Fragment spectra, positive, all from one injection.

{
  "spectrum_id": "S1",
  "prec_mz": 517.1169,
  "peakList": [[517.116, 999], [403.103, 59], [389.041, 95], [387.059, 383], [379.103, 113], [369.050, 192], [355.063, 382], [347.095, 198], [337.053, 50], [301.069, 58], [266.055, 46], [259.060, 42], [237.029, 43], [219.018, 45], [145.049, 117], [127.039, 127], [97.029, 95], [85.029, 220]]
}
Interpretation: Best ion formula, uncertain: C19H26NaO15+. tR 1.9 min.
Peaks:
m/z 517.116 C19H26NaO15+ (precursor)
m/z 379.103 C18H19O9+ (CH7NaO6 lost)
m/z 355.063 C13H16NaO10+ (C6H10O5 lost)
m/z 347.095 C12H20NaO10+ (C7H6O5 lost)
m/z 337.053 C13H14NaO9+ (C6H12O6 lost)
m/z 301.069 C14H14NaO6+
m/z 259.060 C14H11O5+
m/z 145.049 C6H9O4+
m/z 127.039 C6H7O3+
m/z 97.029 C5H5O2+
m/z 85.029 C4H5O2+

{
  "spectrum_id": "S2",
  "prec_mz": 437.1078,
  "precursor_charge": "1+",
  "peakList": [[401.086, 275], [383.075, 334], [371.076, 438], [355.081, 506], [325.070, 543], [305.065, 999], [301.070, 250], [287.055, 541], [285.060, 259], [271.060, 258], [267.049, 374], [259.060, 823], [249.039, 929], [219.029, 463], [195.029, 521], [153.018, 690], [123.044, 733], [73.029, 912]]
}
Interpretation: Tentatively taxifolin 3-O-xylopyranoside, O=C1c2c(O)cc(O)cc2OC(c2ccc(O)c(O)c2)C1OC1OCC(O)C(O)C1O or a related isomer (C20H20O11, [M+H]+). Likely class: Flavonoids. tR 3.4 min.
Candidates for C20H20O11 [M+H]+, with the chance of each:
taxifolin 3-O-xylopyranoside, O=C1c2c(O)cc(O)cc2OC(c2ccc(O)c(O)c2)C1OC1OCC(O)C(O)C1O: 0.20
O=C1c2c(O)cc(O)cc2OC(c2ccc(O)c(O)c2)C1OC1COC(O)C(O)C1O: 0.05
none of these: 0.75
Peaks:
m/z 401.086 C20H17O9+ (2 H2O lost)
m/z 383.075 C20H15O8+ (3 H2O lost)
m/z 371.076 C19H15O8+ (CH6O3 lost)
m/z 355.081 C19H15O7+ (CH6O4 lost)
m/z 325.070 C18H13O6+ (C2H8O5 lost)
m/z 305.065 C15H13O7+ (C5H8O4 lost)
m/z 287.055 C15H11O6+ (C5H10O5 lost)
m/z 271.060 C15H11O5+ (C5H10O6 lost)
m/z 267.049 C12H11O7+ (C8H10O4 lost)
m/z 259.060 C14H11O5+ (C6H10O6 lost)
m/z 249.039 C12H9O6+ (C8H12O5 lost)
m/z 219.029 C11H7O5+
m/z 195.029 C9H7O5+
m/z 153.018 C7H5O4+
m/z 123.044 C7H7O2+
m/z 73.029 C3H5O2+

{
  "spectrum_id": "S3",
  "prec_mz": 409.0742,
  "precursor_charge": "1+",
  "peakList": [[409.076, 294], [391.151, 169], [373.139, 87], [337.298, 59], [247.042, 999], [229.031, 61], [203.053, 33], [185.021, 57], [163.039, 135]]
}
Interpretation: Tentatively O-Feruloylgalactaric acid, COc1cc(C=CC(=O)OC(C(=O)O)C(O)C(O)C(O)C(=O)O)ccc1O (C16H18O11, [M+Na]+). A better scan would help confirm this. tR 3.5 min.
Candidates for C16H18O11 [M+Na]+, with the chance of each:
O-Feruloylgalactaric acid, COc1cc(C=CC(=O)OC(C(=O)O)C(O)C(O)C(O)C(=O)O)ccc1O: 0.64
none of these: 0.36
Peaks:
m/z 409.076 C16H18NaO11+ (precursor)
m/z 247.042 C7H12NaO8+ (C9H6O3 lost)
m/z 229.031 C7H10NaO7+ (C9H8O4 lost)
m/z 185.021 C9H6NaO3+
m/z 163.039 C9H7O3+

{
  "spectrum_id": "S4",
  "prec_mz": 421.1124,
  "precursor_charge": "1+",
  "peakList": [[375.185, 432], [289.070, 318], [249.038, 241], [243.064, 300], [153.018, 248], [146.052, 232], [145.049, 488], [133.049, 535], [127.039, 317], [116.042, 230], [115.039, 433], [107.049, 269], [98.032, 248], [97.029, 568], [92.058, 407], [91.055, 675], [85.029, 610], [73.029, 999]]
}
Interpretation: Likely formula C20H20O10 ([M+H]+, ion C20H21O10+). tR 3.7 min.
Candidates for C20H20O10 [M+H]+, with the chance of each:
O=C1c2c(O)cc(O)cc2OC(c2ccc(O)cc2)C1OC1OC(CO)C(O)C1O: 0.39
O=C1c2c(O)cc(O)cc2OC(c2cccc(O)c2)C1OC1OC(CO)C(O)C1O: 0.11
Tetrahydoxy-flavanone pentoside, O=C1c2c(O)cc(O)cc2OC(c2ccc(O)cc2)C1OC1OCC(O)C(O)C1O: 0.06
none of these: 0.44
Peaks:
m/z 289.070 C15H13O6+ (C5H8O4 lost)
m/z 153.018 C7H5O4+
m/z 145.049 C6H9O4+
m/z 133.049 C5H9O4+
m/z 127.039 C6H7O3+
m/z 115.039 C5H7O3+
m/z 107.049 C7H7O+
m/z 97.029 C5H5O2+
m/z 91.055 C7H7+
m/z 85.029 C4H5O2+
m/z 73.029 C3H5O2+

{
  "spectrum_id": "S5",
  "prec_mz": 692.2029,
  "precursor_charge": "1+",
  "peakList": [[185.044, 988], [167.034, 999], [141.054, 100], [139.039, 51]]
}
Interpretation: Likely formula C28H34O19 ([M+NH4]+, ion C28H38NO19+). Likely class: Tannins. tR 3.7 min.
Peaks:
m/z 185.044 C8H9O5+
m/z 167.034 C8H7O4+
m/z 141.054 C7H9O3+
m/z 139.039 C7H7O3+

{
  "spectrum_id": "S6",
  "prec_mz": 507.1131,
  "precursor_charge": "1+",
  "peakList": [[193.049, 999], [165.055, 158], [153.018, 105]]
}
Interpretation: Tentatively Cc1cc(=O)c2c(O)cc(OC3OC(COC(=O)c4cc(O)c(O)c(O)c4)C(O)C(O)C3O)cc2o1 or a related isomer (C23H22O13, [M+H]+). Likely class: Organooxygen compounds. tR 3.7 min.
Candidates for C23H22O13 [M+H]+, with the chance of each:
Cc1cc(=O)c2c(O)cc(OC3OC(COC(=O)c4cc(O)c(O)c(O)c4)C(O)C(O)C3O)cc2o1: 0.33
COc1cc2ccc(=O)oc2cc1OC1OC(COC(=O)c2cc(O)c(O)c(O)c2)C(O)C(O)C1O: 0.05
none of these: 0.62
Peaks:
m/z 193.049 C10H9O4+
m/z 165.055 C9H9O3+
m/z 153.018 C7H5O4+

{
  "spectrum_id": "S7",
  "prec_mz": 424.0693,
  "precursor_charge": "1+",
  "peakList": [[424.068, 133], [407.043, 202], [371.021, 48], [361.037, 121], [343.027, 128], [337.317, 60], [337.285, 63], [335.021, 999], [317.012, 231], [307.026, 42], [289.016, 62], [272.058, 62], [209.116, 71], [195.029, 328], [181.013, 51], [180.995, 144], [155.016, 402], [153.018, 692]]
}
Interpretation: Best ion formula, uncertain: C18H18NO9S+. A better scan would help confirm this. tR 3.9 min.
Peaks:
m/z 424.068 C18H18NO9S+ (precursor)
m/z 407.043 C18H15O9S+ (NH3 lost)
m/z 371.021 C18H11O7S+ (2 H2O + NH3 lost)
m/z 361.037 C17H13O7S+ (CH5NO2 lost)
m/z 343.027 C17H11O6S+ (CH7NO3 lost)
m/z 335.021 C15H11O7S+ (C3H7NO2 lost)
m/z 317.012 C15H9O6S+ (C3H9NO3 lost)
m/z 289.016 C14H9O5S+ (C4H9NO4 lost)
m/z 272.058 C11H14NO5S+ (C7H4O4 lost)
m/z 195.029 C9H7O5+
m/z 181.013 C8H5O5+
m/z 180.995 C8H5O3S+
m/z 155.016 C7H7O2S+
m/z 153.018 C7H5O4+

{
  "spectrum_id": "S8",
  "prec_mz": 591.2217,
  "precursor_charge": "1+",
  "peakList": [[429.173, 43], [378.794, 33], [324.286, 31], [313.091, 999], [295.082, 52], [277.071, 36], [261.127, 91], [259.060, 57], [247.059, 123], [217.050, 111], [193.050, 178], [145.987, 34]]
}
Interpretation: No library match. Tentative formulas, best first: C33H35O10+, score 0.66. If right, neutral C33H34O10, [M+H]+. Under C33H35O10+: main product ions: 313.091 C14H17O8+, 295.082 C14H15O7+, 261.127 C19H17O+, 259.060 C14H11O5+, 247.059 C13H11O5+, 217.050 C12H9O4+, 193.050 C10H9O4+. tR 4.0 min.

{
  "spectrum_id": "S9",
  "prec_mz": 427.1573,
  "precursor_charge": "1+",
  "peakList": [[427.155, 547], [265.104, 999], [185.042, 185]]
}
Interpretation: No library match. Tentative formulas, best first: C24H27O5S+, score 0.39. Neutral losses: C6H10O5 to 265.104. tR 4.0 min.

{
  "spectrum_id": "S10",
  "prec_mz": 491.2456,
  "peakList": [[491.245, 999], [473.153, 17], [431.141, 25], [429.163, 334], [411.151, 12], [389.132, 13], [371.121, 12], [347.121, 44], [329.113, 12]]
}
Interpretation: Ion formula C21H40NaO11+; adduct and structure open. Another ion of the same compound would help confirm this. tR 4.4 min.

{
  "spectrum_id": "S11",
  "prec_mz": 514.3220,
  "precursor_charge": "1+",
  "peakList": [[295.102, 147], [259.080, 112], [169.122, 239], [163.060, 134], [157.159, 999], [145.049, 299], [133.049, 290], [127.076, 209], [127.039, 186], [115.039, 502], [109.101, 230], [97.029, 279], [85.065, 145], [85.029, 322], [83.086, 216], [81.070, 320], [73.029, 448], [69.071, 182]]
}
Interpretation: Best ion formula, uncertain: C23H48NO11+. tR 4.5 min.
Candidates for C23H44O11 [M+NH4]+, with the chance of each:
CCCCCCCCCCCOC1OC(CO)C(OC2OC(CO)C(O)C(O)C2O)C(O)C1O: 0.21
CCCCCCCCCC(C)OC1OC(CO)C(OC2OC(CO)C(O)C(O)C2O)C(O)C1O: 0.06
CCCCCCCCC(CC)OC1OC(CO)C(OC2OC(CO)C(O)C(O)C2O)C(O)C1O: 0.06
CCCCCCCCCCCOC1C(O)C(CO)OC(OC2C(CO)OC(O)C(O)C2O)C1O: 0.05
CCCCCCCCOC1OC(CO)C(OC2OC(CO)C(O)C(O)(CCC)C2O)C(O)C1O: 0.05
none of these: 0.57
Peaks:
m/z 169.122 C10H17O2+
m/z 163.060 C6H11O5+
m/z 157.159 C10H21O+
m/z 145.049 C6H9O4+
m/z 133.049 C5H9O4+
m/z 127.076 C7H11O2+
m/z 127.039 C6H7O3+
m/z 115.039 C5H7O3+
m/z 109.101 C8H13+
m/z 97.029 C5H5O2+
m/z 85.065 C5H9O+
m/z 85.029 C4H5O2+
m/z 83.086 C6H11+
m/z 81.070 C6H9+
m/z 73.029 C3H5O2+
m/z 69.071 C5H9+

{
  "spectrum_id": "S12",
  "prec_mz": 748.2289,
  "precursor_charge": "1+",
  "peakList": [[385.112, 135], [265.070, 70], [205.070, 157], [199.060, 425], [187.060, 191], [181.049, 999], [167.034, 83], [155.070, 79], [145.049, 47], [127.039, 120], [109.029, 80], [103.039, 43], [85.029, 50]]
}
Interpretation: Likely formula C31H38O20 ([M+NH4]+, ion C31H42NO20+). Likely class: Tannins. tR 4.5 min.
Peaks:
m/z 385.112 C17H21O10+
m/z 265.070 C13H13O6+
m/z 205.070 C8H13O6+
m/z 199.060 C9H11O5+
m/z 187.060 C8H11O5+
m/z 181.049 C9H9O4+
m/z 167.034 C8H7O4+
m/z 155.070 C8H11O3+
m/z 145.049 C6H9O4+
m/z 127.039 C6H7O3+
m/z 109.029 C6H5O2+
m/z 103.039 C4H7O3+
m/z 85.029 C4H5O2+

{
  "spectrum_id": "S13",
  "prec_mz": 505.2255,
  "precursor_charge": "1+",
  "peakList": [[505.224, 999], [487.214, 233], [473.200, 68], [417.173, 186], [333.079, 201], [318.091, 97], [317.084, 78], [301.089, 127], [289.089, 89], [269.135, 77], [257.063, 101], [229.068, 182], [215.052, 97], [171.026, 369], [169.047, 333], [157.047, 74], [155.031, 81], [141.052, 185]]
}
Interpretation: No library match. No confident formula. Neutral losses: H2O to 487.214, CH4O to 473.200. tR 4.6 min.

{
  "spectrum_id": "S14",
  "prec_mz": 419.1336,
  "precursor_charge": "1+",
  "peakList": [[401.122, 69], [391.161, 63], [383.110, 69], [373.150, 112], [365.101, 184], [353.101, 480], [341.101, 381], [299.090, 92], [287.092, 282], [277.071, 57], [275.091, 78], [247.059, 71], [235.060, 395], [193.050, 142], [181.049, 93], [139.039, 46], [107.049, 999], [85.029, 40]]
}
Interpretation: [M+H-H2O]+ of C21H24O10; probably Nothofagin, O=C(CCc1ccc(O)cc1)c1c(O)cc(O)c(C2OC(CO)C(O)C(O)C2O)c1O or a near isomer. Likely class: Linear 1,3-diarylpropanoids. tR 4.7 min.
Candidates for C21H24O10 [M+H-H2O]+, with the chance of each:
Nothofagin, O=C(CCc1ccc(O)cc1)c1c(O)cc(O)c(C2OC(CO)C(O)C(O)C2O)c1O: 0.35
Phloridzin, O=C(CCc1ccc(O)cc1)c1c(O)cc(O)cc1OC1OC(CO)C(O)C(O)C1O: 0.04
none of these: 0.61
Peaks:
m/z 365.101 C21H17O6+ (3 H2O lost)
m/z 353.101 C20H17O6+ (CH6O3 lost)
m/z 341.101 C19H17O6+ (C2H6O3 lost)
m/z 287.092 C16H15O5+ (C5H8O4 lost)
m/z 277.071 C14H13O6+ (C7H10O3 lost)
m/z 275.091 C15H15O5+ (C6H8O4 lost)
m/z 247.059 C13H11O5+ (C8H12O4 lost)
m/z 235.060 C12H11O5+ (C9H12O4 lost)
m/z 193.050 C10H9O4+
m/z 181.049 C9H9O4+
m/z 139.039 C7H7O3+
m/z 107.049 C7H7O+

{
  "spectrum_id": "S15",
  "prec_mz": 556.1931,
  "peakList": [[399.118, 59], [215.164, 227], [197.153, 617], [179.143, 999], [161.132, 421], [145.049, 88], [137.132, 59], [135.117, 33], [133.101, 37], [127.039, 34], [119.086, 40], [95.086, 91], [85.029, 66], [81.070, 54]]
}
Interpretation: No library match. No confident formula. Fragments with one fitting formula: 161.132 C12H17+, 137.132 C10H17+, 95.086 C7H11+, 85.029 C4H5O2+, 81.070 C6H9+. tR 4.7 min.

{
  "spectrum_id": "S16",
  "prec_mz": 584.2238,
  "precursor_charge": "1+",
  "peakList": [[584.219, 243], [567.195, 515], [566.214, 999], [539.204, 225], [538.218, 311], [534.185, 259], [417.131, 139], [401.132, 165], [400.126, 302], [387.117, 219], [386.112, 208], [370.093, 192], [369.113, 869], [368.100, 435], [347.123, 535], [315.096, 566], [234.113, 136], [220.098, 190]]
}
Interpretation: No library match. No confident formula. Neutral losses: H2O to 566.214, CH3NO to 539.204, CH2O2 to 538.218. tR 4.9 min.

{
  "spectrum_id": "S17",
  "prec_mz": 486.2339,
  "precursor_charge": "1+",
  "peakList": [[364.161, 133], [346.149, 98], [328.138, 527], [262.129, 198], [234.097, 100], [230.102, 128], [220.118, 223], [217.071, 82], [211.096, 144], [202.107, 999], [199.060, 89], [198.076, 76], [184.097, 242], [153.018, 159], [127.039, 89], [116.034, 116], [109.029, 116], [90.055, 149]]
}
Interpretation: Likely formula C23H35NO10 ([M+H]+, ion C23H36NO10+). Likely class: Saccharolipids. tR 5.0 min.
Candidates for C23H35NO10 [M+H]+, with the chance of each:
CC(C)(CO)C(O)C(=O)NCCC(=O)OCC1OC(OCCc2ccccc2)C(O)C(O)C1O (in silico): 0.11
none of these: 0.89
Peaks:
m/z 364.161 C15H26NO9+ (C8H10O lost)
m/z 346.149 C15H24NO8+ (C8H12O2 lost)
m/z 262.129 C11H20NO6+
m/z 234.097 C9H16NO6+
m/z 230.102 C10H16NO5+
m/z 220.118 C9H18NO5+
m/z 217.071 C9H13O6+
m/z 211.096 C11H15O4+
m/z 202.107 C9H16NO4+
m/z 199.060 C9H11O5+
m/z 198.076 C9H12NO4+
m/z 184.097 C9H14NO3+
m/z 153.018 C7H5O4+
m/z 127.039 C6H7O3+
m/z 116.034 C4H6NO3+
m/z 109.029 C6H5O2+
m/z 90.055 C3H8NO2+

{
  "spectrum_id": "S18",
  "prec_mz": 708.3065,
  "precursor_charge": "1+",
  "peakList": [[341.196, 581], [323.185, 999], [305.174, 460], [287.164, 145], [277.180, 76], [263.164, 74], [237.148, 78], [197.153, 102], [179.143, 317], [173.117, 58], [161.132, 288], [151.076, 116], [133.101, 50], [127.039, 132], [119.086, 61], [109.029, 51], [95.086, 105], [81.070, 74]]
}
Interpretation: Best ion formula, uncertain: C42H43N3NaO6+. Another ion of the same compound would help confirm this. tR 5.0 min.
Peaks:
m/z 341.196 C18H29O6+
m/z 323.185 C18H27O5+
m/z 305.174 C18H25O4+
m/z 287.164 C18H23O3+
m/z 277.180 C17H25O3+
m/z 263.164 C16H23O3+
m/z 237.148 C14H21O3+
m/z 197.153 C12H21O2+
m/z 179.143 C12H19O+
m/z 173.117 C9H17O3+
m/z 161.132 C12H17+
m/z 151.076 C9H11O2+
m/z 133.101 C10H13+
m/z 127.039 C6H7O3+
m/z 119.086 C9H11+
m/z 109.029 C6H5O2+
m/z 95.086 C7H11+
m/z 81.070 C6H9+

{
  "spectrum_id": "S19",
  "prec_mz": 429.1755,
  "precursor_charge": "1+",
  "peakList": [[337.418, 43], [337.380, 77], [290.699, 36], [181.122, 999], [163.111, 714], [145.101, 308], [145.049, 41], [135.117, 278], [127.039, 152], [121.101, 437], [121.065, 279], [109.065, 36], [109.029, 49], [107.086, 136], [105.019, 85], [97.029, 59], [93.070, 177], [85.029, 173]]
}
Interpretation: Likely formula C20H28O10 ([M+H]+, ion C20H29O10+). tR 5.4 min.
Peaks:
m/z 181.122 C11H17O2+
m/z 163.111 C11H15O+
m/z 145.101 C11H13+
m/z 145.049 C6H9O4+
m/z 135.117 C10H15+
m/z 127.039 C6H7O3+
m/z 121.101 C9H13+
m/z 121.065 C8H9O+
m/z 109.029 C6H5O2+
m/z 107.086 C8H11+
m/z 105.019 C3H5O4+
m/z 97.029 C5H5O2+
m/z 93.070 C7H9+
m/z 85.029 C4H5O2+

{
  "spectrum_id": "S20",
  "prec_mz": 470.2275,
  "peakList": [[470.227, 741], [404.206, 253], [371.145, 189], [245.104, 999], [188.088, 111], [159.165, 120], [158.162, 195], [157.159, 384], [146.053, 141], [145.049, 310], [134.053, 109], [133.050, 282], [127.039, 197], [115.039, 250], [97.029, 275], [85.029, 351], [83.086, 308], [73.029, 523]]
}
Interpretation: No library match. No confident formula. Fragments with one fitting formula: 157.159 C10H21O+, 133.050 C5H9O4+, 127.039 C6H7O3+, 115.039 C5H7O3+, 97.029 C5H5O2+, 85.029 C4H5O2+, 83.086 C6H11+, 73.029 C3H5O2+. tR 5.7 min.

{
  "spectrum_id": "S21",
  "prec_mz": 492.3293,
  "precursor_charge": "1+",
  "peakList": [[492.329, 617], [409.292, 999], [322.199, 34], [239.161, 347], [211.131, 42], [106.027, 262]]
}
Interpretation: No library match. Tentative formulas, best first: C26H47NNaO6+, score 0.22. tR 7.7 min.

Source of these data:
Organism: Pelargonium
Instrument: Orbitrap Fusion
Sample: material: flower; setting: botanical garden, adult live plants
Data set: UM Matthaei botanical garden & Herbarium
